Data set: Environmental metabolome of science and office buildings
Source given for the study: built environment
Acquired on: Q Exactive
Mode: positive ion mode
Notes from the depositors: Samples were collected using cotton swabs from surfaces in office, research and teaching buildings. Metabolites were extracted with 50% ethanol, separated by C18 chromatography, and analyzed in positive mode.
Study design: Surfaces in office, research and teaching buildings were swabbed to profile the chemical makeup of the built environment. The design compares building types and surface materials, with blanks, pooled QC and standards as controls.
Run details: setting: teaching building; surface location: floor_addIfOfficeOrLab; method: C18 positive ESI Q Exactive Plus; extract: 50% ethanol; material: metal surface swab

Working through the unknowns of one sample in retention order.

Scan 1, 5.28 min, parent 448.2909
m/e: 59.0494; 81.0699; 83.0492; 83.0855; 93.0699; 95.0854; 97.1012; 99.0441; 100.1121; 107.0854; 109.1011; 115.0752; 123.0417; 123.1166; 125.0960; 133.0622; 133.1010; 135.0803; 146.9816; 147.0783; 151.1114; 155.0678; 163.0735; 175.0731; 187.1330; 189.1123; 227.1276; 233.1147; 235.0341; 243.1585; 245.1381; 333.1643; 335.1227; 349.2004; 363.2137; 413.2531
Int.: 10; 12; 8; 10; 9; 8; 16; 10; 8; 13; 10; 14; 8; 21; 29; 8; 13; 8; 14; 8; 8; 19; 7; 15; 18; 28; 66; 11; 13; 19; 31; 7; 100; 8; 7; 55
Ion formula C22H42NO8+; adduct and structure open. A better scan would help confirm this.
Peak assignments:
- 59.0494 = C3H7O+
- 81.0699 = C6H9+
- 83.0492 = C5H7O+
- 83.0855 = C6H11+
- 93.0699 = C7H9+
- 95.0854 = C7H11+
- 97.1012 = C7H13+
- 99.0441 = C5H7O2+
- 107.0854 = C8H11+
- 109.1011 = C8H13+
- 115.0752 = C6H11O2+
- 123.1166 = C9H15+
- 125.0960 = C8H13O+
- 133.1010 = C10H13+
- 135.0803 = C9H11O+
- 151.1114 = C10H15O+
- 187.1330 = C10H19O3+
- 189.1123 = C9H17O4+
- 227.1276 = C12H19O4+
- 243.1585 = C13H23O4+
- 245.1381 = C12H21O5+
- 349.2004 = C20H29O5+ (loss of C2H13NO3)
- 413.2531 = C22H37O7+ (loss of H2O + NH3)

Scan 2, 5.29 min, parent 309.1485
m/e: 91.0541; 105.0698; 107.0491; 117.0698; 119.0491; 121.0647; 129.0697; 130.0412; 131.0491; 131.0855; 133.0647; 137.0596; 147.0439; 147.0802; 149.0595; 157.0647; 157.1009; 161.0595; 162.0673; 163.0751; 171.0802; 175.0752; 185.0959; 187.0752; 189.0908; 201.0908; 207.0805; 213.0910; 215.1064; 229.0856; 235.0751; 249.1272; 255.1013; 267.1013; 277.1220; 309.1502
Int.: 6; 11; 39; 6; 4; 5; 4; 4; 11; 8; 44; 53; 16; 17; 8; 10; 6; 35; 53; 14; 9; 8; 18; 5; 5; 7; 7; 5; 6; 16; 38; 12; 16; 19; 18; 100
Losses from the precursor: CH4O to 277.1220, C3H6 to 267.1013, C2H4O2 to 249.1272. Tentative formulas, best first: C20H21O3+ (score 0.89, explains 100%). Under C20H21O3+: fragments: 277.1220 C19H17O2+, 267.1013 C17H15O3+, 255.1013 C16H15O3+, 249.1272 C18H17O+, 235.0751 C16H11O2+, 229.0856 C14H13O3+, 215.1064 C14H15O2+, 213.0910 C14H13O2+, 207.0805 C15H11O+, 201.0908 C13H13O2+, 189.0908 C12H13O2+, 187.0752 C12H11O2+, 185.0959 C13H13O+, 175.0752 C11H11O2+, 171.0802 C12H11O+, 163.0751 C10H11O2+, 161.0595 C10H9O2+, 157.1009 C12H13+, 157.0647 C11H9O+, 149.0595 C9H9O2+, 147.0802 C10H11O+, 147.0439 C9H7O2+, 137.0596 C8H9O2+, 133.0647 C9H9O+, 131.0855 C10H11+, 131.0491 C9H7O+, 129.0697 C10H9+, 121.0647 C8H9O+, 119.0491 C8H7O+, 117.0698 C9H9+, 107.0491 C7H7O+, 105.0698 C8H9+, 91.0541 C7H7+. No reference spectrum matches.

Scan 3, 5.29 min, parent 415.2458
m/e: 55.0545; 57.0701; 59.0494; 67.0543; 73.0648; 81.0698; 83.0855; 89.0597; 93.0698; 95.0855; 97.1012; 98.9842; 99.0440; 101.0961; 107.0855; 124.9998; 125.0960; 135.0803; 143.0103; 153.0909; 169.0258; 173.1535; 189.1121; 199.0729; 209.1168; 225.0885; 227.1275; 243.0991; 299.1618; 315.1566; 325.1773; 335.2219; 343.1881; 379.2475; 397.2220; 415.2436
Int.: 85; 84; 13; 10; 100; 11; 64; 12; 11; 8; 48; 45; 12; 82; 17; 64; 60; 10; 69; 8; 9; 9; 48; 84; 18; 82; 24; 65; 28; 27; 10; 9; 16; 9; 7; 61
Ion C18H40O8P+, likely [M+H]+ of C18H39O8P; structure open. Class: Organic phosphoric acids and derivatives.
Possible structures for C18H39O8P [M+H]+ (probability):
- bis(2-butoxyethyl) 2-(4-hydroxybutoxy)ethyl phosphate, CCCCOCCOP(=O)(OCCOCCCC)OCCOCCCCO (10%)
- bis(2-butoxyethyl) 2-(3-hydroxybutoxy)ethyl phosphate, CCCCOCCOP(=O)(OCCOCCCC)OCCOCCC(C)O (8%)
- none of these (82%)
Peak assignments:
- 55.0545 = C4H7+
- 57.0701 = C4H9+
- 59.0494 = C3H7O+
- 67.0543 = C5H7+
- 73.0648 = C4H9O+
- 81.0698 = C6H9+
- 83.0855 = C6H11+
- 89.0597 = C4H9O2+
- 93.0698 = C7H9+
- 95.0855 = C7H11+
- 97.1012 = C7H13+
- 98.9842 = H4O4P+
- 99.0440 = C5H7O2+
- 101.0961 = C6H13O+
- 107.0855 = C8H11+
- 124.9998 = C2H6O4P+
- 125.0960 = C8H13O+
- 135.0803 = C9H11O+
- 143.0103 = C2H8O5P+
- 153.0909 = C9H13O2+
- 169.0258 = C4H10O5P+
- 173.1535 = C10H21O2+
- 189.1121 = C9H17O4+
- 199.0729 = C6H16O5P+
- 209.1168 = C12H17O3+
- 225.0885 = C8H18O5P+ (loss of C10H22O3)
- 227.1275 = C12H19O4+ (loss of C6H21O4P)
- 243.0991 = C8H20O6P+ (loss of C10H20O2)
- 299.1618 = C12H28O6P+ (loss of C6H12O2)
- 315.1566 = C12H28O7P+ (loss of C6H12O)
- 325.1773 = C14H30O6P+ (loss of C4H10O2)
- 343.1881 = C14H32O7P+ (loss of C4H8O)
- 415.2436 = C18H40O8P+ (precursor)

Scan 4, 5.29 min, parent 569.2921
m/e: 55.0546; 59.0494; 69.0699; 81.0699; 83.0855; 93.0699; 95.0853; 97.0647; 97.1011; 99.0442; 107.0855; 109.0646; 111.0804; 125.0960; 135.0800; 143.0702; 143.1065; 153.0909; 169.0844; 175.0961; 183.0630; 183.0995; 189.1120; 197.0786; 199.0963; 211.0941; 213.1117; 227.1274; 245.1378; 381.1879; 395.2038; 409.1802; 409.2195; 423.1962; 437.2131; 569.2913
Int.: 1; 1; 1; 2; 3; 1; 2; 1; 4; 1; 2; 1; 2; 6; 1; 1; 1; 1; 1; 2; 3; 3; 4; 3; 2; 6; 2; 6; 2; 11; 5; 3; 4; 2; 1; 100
Ion formula probably C27H46NaO11+.
Peak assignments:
- 55.0546 = C4H7+
- 59.0494 = C3H7O+
- 69.0699 = C5H9+
- 81.0699 = C6H9+
- 83.0855 = C6H11+
- 93.0699 = C7H9+
- 95.0853 = C7H11+
- 97.0647 = C6H9O+
- 97.1011 = C7H13+
- 99.0442 = C5H7O2+
- 107.0855 = C8H11+
- 109.0646 = C7H9O+
- 111.0804 = C7H11O+
- 125.0960 = C8H13O+
- 135.0800 = C9H11O+
- 143.0702 = C7H11O3+
- 143.1065 = C8H15O2+
- 153.0909 = C9H13O2+
- 169.0844 = C7H14NaO3+
- 175.0961 = C8H15O4+
- 183.0630 = C7H12NaO4+
- 183.0995 = C8H16NaO3+
- 189.1120 = C9H17O4+
- 197.0786 = C8H14NaO4+
- 199.0963 = C10H15O4+
- 211.0941 = C9H16NaO4+
- 213.1117 = C11H17O4+
- 227.1274 = C12H19O4+
- 245.1378 = C12H21O5+
- 381.1879 = C18H30NaO7+ (loss of C9H16O4)
- 395.2038 = C19H32NaO7+ (loss of C8H14O4)
- 409.2195 = C20H34NaO7+ (loss of C7H12O4)
- 437.2131 = C21H34NaO8+ (loss of C6H12O3)
- 569.2913 = C27H46NaO11+ (precursor)

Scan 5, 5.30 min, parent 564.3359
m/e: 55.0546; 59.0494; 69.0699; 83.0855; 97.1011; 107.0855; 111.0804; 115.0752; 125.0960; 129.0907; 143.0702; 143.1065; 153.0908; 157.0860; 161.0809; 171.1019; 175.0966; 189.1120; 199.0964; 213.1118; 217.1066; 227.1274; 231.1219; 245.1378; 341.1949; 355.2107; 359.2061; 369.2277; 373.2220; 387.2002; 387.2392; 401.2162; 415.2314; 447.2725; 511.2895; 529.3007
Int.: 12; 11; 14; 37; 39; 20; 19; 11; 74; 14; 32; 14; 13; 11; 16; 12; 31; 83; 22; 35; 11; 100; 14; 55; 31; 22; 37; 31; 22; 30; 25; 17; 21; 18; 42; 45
Ion formula probably C27H50NO11+.
Peak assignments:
- 55.0546 = C4H7+
- 59.0494 = C3H7O+
- 69.0699 = C5H9+
- 83.0855 = C6H11+
- 97.1011 = C7H13+
- 107.0855 = C8H11+
- 111.0804 = C7H11O+
- 115.0752 = C6H11O2+
- 125.0960 = C8H13O+
- 129.0907 = C7H13O2+
- 143.0702 = C7H11O3+
- 143.1065 = C8H15O2+
- 153.0908 = C9H13O2+
- 157.0860 = C8H13O3+
- 161.0809 = C7H13O4+
- 171.1019 = C9H15O3+
- 175.0966 = C8H15O4+
- 189.1120 = C9H17O4+
- 199.0964 = C10H15O4+
- 213.1118 = C11H17O4+
- 217.1066 = C10H17O5+
- 227.1274 = C12H19O4+
- 231.1219 = C11H19O5+
- 245.1378 = C12H21O5+
- 341.1949 = C18H29O6+
- 355.2107 = C19H31O6+
- 359.2061 = C18H31O7+
- 369.2277 = C20H33O6+ (loss of C7H17NO5)
- 373.2220 = C19H33O7+ (loss of C8H17NO4)
- 387.2002 = C19H31O8+ (loss of C8H19NO3)
- 401.2162 = C20H33O8+ (loss of C7H17NO3)
- 415.2314 = C21H35O8+ (loss of C6H15NO3)
- 447.2725 = C26H39O6+ (loss of CH11NO5)
- 511.2895 = C27H43O9+ (loss of 2 H2O + NH3)
- 529.3007 = C27H45O10+ (loss of H2O + NH3)

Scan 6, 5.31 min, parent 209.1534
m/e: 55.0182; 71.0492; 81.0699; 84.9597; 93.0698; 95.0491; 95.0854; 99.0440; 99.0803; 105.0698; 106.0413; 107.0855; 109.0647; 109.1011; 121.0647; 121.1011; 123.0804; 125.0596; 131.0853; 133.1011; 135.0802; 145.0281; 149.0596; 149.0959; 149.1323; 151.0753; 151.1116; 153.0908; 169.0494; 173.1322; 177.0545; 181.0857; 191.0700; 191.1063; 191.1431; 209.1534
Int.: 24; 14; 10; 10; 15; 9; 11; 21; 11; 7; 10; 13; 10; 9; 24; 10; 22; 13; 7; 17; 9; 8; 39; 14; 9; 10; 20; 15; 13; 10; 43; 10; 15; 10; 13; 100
Ion C13H21O2+, likely [M+H]+ of C13H20O2; structure open.
Peak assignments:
- 55.0182 = C3H3O+ (loss of C10H18O)
- 71.0492 = C4H7O+ (loss of C9H14O)
- 81.0699 = C6H9+ (loss of C7H12O2)
- 93.0698 = C7H9+ (loss of C6H12O2)
- 95.0491 = C6H7O+ (loss of C7H14O)
- 95.0854 = C7H11+ (loss of C6H10O2)
- 99.0440 = C5H7O2+ (loss of C8H14)
- 99.0803 = C6H11O+ (loss of C7H10O)
- 105.0698 = C8H9+ (loss of C5H12O2)
- 106.0413 = C7H6O+•
- 107.0855 = C8H11+ (loss of C5H10O2)
- 109.0647 = C7H9O+ (loss of C6H12O)
- 109.1011 = C8H13+ (loss of C5H8O2)
- 121.0647 = C8H9O+ (loss of C5H12O)
- 121.1011 = C9H13+ (loss of C4H8O2)
- 123.0804 = C8H11O+ (loss of C5H10O)
- 125.0596 = C7H9O2+ (loss of C6H12)
- 131.0853 = C10H11+ (loss of C3H10O2)
- 133.1011 = C10H13+ (loss of C3H8O2)
- 135.0802 = C9H11O+ (loss of C4H10O)
- 149.0959 = C10H13O+ (loss of C3H8O)
- 149.1323 = C11H17+ (loss of C2H4O2)
- 151.0753 = C9H11O2+ (loss of C4H10)
- 151.1116 = C10H15O+ (loss of C3H6O)
- 153.0908 = C9H13O2+ (loss of C4H8)
- 173.1322 = C13H17+ (loss of 2 H2O)
- 191.1431 = C13H19O+ (loss of H2O)
- 209.1534 = C13H21O2+ (precursor)

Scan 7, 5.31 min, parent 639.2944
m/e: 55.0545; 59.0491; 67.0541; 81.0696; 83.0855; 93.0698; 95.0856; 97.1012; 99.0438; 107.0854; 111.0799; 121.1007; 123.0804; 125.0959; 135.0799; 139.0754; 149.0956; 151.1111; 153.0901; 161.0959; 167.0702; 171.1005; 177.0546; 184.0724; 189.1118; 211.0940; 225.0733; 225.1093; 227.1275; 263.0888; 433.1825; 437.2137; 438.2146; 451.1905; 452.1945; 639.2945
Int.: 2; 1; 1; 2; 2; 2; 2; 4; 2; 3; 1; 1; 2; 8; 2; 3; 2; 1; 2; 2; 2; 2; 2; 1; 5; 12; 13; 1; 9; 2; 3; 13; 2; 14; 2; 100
By mass alone: 149.0956 C10H13O+, 139.0754 C8H11O2+, 135.0799 C9H11O+, 125.0959 C8H13O+, 123.0804 C8H11O+, 121.1007 C9H13+, 111.0799 C7H11O+, 107.0854 C8H11+, 99.0438 C5H7O2+, 97.1012 C7H13+, 95.0856 C7H11+, 93.0698 C7H9+, 83.0855 C6H11+, 81.0696 C6H9+, 67.0541 C5H7+, 59.0491 C3H7O+, 55.0545 C4H7+. No confident formula. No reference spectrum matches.

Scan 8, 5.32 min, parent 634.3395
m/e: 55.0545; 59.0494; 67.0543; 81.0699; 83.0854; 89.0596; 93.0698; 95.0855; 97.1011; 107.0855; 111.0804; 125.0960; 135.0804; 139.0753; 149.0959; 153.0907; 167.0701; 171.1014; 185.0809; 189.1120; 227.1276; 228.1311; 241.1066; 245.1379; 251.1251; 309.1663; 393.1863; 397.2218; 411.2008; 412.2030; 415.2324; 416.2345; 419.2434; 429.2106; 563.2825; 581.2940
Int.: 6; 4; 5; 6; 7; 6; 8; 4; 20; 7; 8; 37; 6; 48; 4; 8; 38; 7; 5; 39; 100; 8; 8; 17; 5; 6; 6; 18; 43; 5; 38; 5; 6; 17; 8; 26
Ion formula probably C30H52NO13+.
Peak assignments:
- 55.0545 = C4H7+
- 59.0494 = C3H7O+
- 67.0543 = C5H7+
- 81.0699 = C6H9+
- 83.0854 = C6H11+
- 89.0596 = C4H9O2+
- 93.0698 = C7H9+
- 95.0855 = C7H11+
- 97.1011 = C7H13+
- 107.0855 = C8H11+
- 111.0804 = C7H11O+
- 125.0960 = C8H13O+
- 135.0804 = C9H11O+
- 139.0753 = C8H11O2+
- 149.0959 = C10H13O+
- 153.0907 = C9H13O2+
- 167.0701 = C9H11O3+
- 171.1014 = C9H15O3+
- 185.0809 = C9H13O4+
- 189.1120 = C9H17O4+
- 227.1276 = C12H19O4+
- 241.1066 = C12H17O5+
- 245.1379 = C12H21O5+
- 397.2218 = C21H33O7+
- 411.2008 = C21H31O8+
- 415.2324 = C21H35O8+
- 429.2106 = C21H33O9+
- 581.2940 = C30H45O11+ (loss of 2 H2O + NH3)

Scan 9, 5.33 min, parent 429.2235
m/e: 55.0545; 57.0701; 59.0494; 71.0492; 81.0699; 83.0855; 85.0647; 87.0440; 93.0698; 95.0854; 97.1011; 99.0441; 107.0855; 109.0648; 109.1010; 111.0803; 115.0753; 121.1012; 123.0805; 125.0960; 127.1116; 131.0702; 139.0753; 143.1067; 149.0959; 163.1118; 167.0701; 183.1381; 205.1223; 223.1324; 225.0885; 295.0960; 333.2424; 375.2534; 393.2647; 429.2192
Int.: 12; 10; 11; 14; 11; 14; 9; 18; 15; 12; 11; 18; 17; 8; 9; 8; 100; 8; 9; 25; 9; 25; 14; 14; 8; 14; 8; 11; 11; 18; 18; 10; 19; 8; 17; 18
Ion formula probably C18H38O9P+. A better scan would help confirm this.
Possible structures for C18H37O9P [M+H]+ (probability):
- 4-[2-[bis(2-butoxyethoxy)phosphoryloxy]ethoxy]butanoic acid, CCCCOCCOP(=O)(OCCOCCCC)OCCOCCCC(=O)O (25%)
- none of these (75%)
Peak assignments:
- 55.0545 = C4H7+
- 57.0701 = C4H9+
- 59.0494 = C3H7O+
- 71.0492 = C4H7O+
- 81.0699 = C6H9+
- 83.0855 = C6H11+
- 85.0647 = C5H9O+
- 87.0440 = C4H7O2+
- 93.0698 = C7H9+
- 95.0854 = C7H11+
- 97.1011 = C7H13+
- 99.0441 = C5H7O2+
- 107.0855 = C8H11+
- 109.0648 = C7H9O+
- 109.1010 = C8H13+
- 111.0803 = C7H11O+
- 115.0753 = C6H11O2+
- 121.1012 = C9H13+
- 123.0805 = C8H11O+
- 125.0960 = C8H13O+
- 127.1116 = C8H15O+
- 131.0702 = C6H11O3+
- 139.0753 = C8H11O2+
- 143.1067 = C8H15O2+
- 149.0959 = C10H13O+
- 163.1118 = C11H15O+
- 167.0701 = C9H11O3+
- 183.1381 = C11H19O2+
- 205.1223 = C13H17O2+
- 223.1324 = C13H19O3+
- 225.0885 = C8H18O5P+

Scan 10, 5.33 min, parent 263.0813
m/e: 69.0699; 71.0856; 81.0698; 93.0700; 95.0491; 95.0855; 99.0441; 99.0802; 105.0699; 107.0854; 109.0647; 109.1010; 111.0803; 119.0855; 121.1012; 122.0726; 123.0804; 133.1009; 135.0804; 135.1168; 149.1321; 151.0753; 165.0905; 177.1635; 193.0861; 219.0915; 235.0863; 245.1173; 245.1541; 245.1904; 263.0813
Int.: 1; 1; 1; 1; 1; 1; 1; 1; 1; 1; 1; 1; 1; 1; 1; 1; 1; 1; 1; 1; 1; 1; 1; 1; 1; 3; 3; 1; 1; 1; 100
Ion formula C16H11N2O2+; adduct and structure open. A better scan would help confirm this.

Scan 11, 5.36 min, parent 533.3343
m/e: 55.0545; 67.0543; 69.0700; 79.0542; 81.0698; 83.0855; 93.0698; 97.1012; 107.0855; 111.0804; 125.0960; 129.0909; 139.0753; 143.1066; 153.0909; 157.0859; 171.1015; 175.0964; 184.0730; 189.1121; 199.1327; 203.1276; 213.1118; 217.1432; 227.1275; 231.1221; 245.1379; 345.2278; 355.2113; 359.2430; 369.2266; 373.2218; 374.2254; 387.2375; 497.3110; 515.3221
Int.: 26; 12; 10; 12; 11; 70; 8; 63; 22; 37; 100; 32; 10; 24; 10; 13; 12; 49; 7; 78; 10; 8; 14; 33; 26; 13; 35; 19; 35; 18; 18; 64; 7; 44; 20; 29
Ion formula probably C27H49O10+.
Peak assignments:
- 55.0545 = C4H7+
- 67.0543 = C5H7+
- 69.0700 = C5H9+
- 79.0542 = C6H7+
- 81.0698 = C6H9+
- 83.0855 = C6H11+
- 93.0698 = C7H9+
- 97.1012 = C7H13+
- 107.0855 = C8H11+
- 111.0804 = C7H11O+
- 125.0960 = C8H13O+
- 129.0909 = C7H13O2+
- 139.0753 = C8H11O2+
- 143.1066 = C8H15O2+
- 153.0909 = C9H13O2+
- 157.0859 = C8H13O3+
- 171.1015 = C9H15O3+
- 175.0964 = C8H15O4+
- 189.1121 = C9H17O4+
- 199.1327 = C11H19O3+
- 203.1276 = C10H19O4+
- 213.1118 = C11H17O4+
- 217.1432 = C11H21O4+
- 227.1275 = C12H19O4+
- 231.1221 = C11H19O5+
- 245.1379 = C12H21O5+
- 345.2278 = C18H33O6+ (loss of C9H16O4)
- 355.2113 = C19H31O6+ (loss of C8H18O4)
- 359.2430 = C19H35O6+ (loss of C8H14O4)
- 369.2266 = C20H33O6+ (loss of C7H16O4)
- 373.2218 = C19H33O7+ (loss of C8H16O3)
- 387.2375 = C20H35O7+ (loss of C7H14O3)
- 497.3110 = C27H45O8+ (loss of 2 H2O)
- 515.3221 = C27H47O9+ (loss of H2O)

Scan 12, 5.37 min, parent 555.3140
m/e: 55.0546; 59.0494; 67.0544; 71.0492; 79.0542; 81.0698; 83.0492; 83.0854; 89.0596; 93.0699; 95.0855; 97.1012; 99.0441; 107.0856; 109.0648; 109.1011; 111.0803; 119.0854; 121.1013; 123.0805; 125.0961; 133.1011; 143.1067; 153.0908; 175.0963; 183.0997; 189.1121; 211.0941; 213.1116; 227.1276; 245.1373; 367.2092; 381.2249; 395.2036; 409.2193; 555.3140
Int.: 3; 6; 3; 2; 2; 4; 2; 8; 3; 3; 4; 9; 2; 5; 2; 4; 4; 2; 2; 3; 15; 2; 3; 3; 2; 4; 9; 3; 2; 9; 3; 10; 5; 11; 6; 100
Ion formula probably C27H48NaO10+.
Peak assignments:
- 55.0546 = C4H7+
- 59.0494 = C3H7O+
- 67.0544 = C5H7+
- 71.0492 = C4H7O+
- 79.0542 = C6H7+
- 81.0698 = C6H9+
- 83.0492 = C5H7O+
- 83.0854 = C6H11+
- 89.0596 = C4H9O2+
- 93.0699 = C7H9+
- 95.0855 = C7H11+
- 97.1012 = C7H13+
- 99.0441 = C5H7O2+
- 107.0856 = C8H11+
- 109.0648 = C7H9O+
- 109.1011 = C8H13+
- 111.0803 = C7H11O+
- 119.0854 = C9H11+
- 121.1013 = C9H13+
- 123.0805 = C8H11O+
- 125.0961 = C8H13O+
- 133.1011 = C10H13+
- 143.1067 = C8H15O2+
- 153.0908 = C9H13O2+
- 175.0963 = C8H15O4+
- 183.0997 = C8H16NaO3+
- 189.1121 = C9H17O4+
- 211.0941 = C9H16NaO4+
- 213.1116 = C11H17O4+
- 227.1276 = C12H19O4+
- 245.1373 = C12H21O5+
- 367.2092 = C18H32NaO6+ (loss of C9H16O4)
- 381.2249 = C19H34NaO6+ (loss of C8H14O4)
- 395.2036 = C19H32NaO7+ (loss of C8H16O3)
- 409.2193 = C20H34NaO7+ (loss of C7H14O3)
- 555.3140 = C27H48NaO10+ (precursor)

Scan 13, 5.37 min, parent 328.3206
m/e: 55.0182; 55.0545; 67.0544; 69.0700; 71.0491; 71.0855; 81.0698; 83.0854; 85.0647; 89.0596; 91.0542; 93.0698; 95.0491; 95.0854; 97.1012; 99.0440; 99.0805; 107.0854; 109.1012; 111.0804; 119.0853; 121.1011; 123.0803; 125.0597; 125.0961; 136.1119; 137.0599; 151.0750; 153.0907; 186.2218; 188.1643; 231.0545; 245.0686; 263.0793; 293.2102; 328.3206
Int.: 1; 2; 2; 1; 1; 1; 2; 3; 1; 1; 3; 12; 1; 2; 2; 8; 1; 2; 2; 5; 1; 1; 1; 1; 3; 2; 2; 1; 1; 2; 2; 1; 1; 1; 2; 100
Ion formula probably C20H42NO2+.
Peak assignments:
- 55.0182 = C3H3O+
- 55.0545 = C4H7+
- 67.0544 = C5H7+
- 69.0700 = C5H9+
- 71.0491 = C4H7O+
- 71.0855 = C5H11+
- 81.0698 = C6H9+
- 83.0854 = C6H11+
- 85.0647 = C5H9O+
- 91.0542 = C7H7+
- 93.0698 = C7H9+
- 95.0491 = C6H7O+
- 95.0854 = C7H11+
- 97.1012 = C7H13+
- 99.0440 = C5H7O2+
- 99.0805 = C6H11O+
- 107.0854 = C8H11+
- 109.1012 = C8H13+
- 111.0804 = C7H11O+
- 119.0853 = C9H11+
- 121.1011 = C9H13+
- 123.0803 = C8H11O+
- 125.0961 = C8H13O+
- 136.1119 = C9H14N+ (loss of C11H28O2)
- 186.2218 = C12H28N+ (loss of C8H14O2)
- 188.1643 = C10H22NO2+ (loss of C10H20)
- 328.3206 = C20H42NO2+ (precursor)

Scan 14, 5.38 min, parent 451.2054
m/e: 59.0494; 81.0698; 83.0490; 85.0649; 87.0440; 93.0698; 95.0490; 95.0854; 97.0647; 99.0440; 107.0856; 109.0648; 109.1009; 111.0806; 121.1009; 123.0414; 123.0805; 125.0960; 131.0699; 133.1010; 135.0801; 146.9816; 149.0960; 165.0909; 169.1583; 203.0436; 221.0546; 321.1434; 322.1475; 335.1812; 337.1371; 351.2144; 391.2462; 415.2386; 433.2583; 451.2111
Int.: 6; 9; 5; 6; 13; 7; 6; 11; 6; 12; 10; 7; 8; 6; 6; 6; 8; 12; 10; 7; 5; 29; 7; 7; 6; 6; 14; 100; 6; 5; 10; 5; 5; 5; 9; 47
Ion C18H37NaO9P+, likely [M+Na]+ of C18H37O9P; structure open. A better scan would help confirm this.
Possible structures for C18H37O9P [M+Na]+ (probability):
- 4-[2-[bis(2-butoxyethoxy)phosphoryloxy]ethoxy]butanoic acid, CCCCOCCOP(=O)(OCCOCCCC)OCCOCCCC(=O)O (12%)
- none of these (88%)
Peak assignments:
- 59.0494 = C3H7O+
- 81.0698 = C6H9+
- 83.0490 = C5H7O+
- 85.0649 = C5H9O+
- 87.0440 = C4H7O2+
- 93.0698 = C7H9+
- 95.0490 = C6H7O+
- 95.0854 = C7H11+
- 97.0647 = C6H9O+
- 99.0440 = C5H7O2+
- 107.0856 = C8H11+
- 109.0648 = C7H9O+
- 109.1009 = C8H13+
- 111.0806 = C7H11O+
- 121.1009 = C9H13+
- 123.0414 = C5H8NaO2+
- 123.0805 = C8H11O+
- 125.0960 = C8H13O+
- 131.0699 = C6H11O3+
- 133.1010 = C10H13+
- 135.0801 = C9H11O+
- 146.9816 = C2H5NaO4P+
- 149.0960 = C10H13O+
- 165.0909 = C10H13O2+
- 169.1583 = C11H21O+
- 203.0436 = C6H13NaO4P+
- 221.0546 = C6H15NaO5P+
- 321.1434 = C12H27NaO6P+ (loss of C6H10O3)
- 451.2111 = C18H37NaO9P+ (precursor)

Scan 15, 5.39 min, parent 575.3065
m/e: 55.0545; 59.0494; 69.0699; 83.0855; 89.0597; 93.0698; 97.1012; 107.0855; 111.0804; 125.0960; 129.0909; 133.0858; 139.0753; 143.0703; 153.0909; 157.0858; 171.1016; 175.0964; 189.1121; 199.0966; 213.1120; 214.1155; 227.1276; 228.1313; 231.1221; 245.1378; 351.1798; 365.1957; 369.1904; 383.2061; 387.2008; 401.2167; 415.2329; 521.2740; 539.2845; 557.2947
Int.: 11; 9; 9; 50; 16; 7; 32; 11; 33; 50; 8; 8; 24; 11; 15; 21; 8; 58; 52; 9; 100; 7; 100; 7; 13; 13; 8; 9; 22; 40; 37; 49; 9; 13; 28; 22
Ion formula probably C28H47O12+.
Peak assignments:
- 55.0545 = C4H7+
- 59.0494 = C3H7O+
- 69.0699 = C5H9+
- 83.0855 = C6H11+
- 89.0597 = C4H9O2+
- 93.0698 = C7H9+
- 97.1012 = C7H13+
- 107.0855 = C8H11+
- 111.0804 = C7H11O+
- 125.0960 = C8H13O+
- 129.0909 = C7H13O2+
- 133.0858 = C6H13O3+
- 139.0753 = C8H11O2+
- 143.0703 = C7H11O3+
- 153.0909 = C9H13O2+
- 157.0858 = C8H13O3+
- 171.1016 = C9H15O3+
- 175.0964 = C8H15O4+
- 189.1121 = C9H17O4+
- 199.0966 = C10H15O4+
- 213.1120 = C11H17O4+
- 227.1276 = C12H19O4+
- 231.1221 = C11H19O5+
- 245.1378 = C12H21O5+
- 351.1798 = C19H27O6+
- 365.1957 = C20H29O6+
- 369.1904 = C19H29O7+
- 383.2061 = C20H31O7+ (loss of C8H16O5)
- 387.2008 = C19H31O8+ (loss of C9H16O4)
- 401.2167 = C20H33O8+ (loss of C8H14O4)
- 415.2329 = C21H35O8+ (loss of C7H12O4)
- 521.2740 = C28H41O9+ (loss of 3 H2O)
- 539.2845 = C28H43O10+ (loss of 2 H2O)
- 557.2947 = C28H45O11+ (loss of H2O)
